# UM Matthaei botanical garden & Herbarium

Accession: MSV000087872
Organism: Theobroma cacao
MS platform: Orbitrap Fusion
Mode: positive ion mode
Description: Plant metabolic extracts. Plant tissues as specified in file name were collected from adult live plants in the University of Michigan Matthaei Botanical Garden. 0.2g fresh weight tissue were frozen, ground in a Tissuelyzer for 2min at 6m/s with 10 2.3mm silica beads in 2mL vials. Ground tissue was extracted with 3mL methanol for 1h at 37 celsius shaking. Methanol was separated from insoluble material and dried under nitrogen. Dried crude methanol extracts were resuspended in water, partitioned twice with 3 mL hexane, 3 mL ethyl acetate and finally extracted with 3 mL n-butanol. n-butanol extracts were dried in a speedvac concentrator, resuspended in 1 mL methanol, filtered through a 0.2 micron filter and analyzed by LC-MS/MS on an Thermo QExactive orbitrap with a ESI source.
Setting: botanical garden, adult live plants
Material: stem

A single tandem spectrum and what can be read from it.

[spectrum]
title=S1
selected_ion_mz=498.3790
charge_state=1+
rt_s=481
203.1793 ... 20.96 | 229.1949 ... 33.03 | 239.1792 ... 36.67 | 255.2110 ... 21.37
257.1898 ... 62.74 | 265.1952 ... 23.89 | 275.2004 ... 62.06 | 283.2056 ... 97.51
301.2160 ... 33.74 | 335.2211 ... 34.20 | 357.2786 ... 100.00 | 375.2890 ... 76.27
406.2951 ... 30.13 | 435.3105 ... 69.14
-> C28H52NO6+; most likely C28H48O6 as [M+NH4]+. No structure assigned. Much of the strong signal is not assigned to this ion.
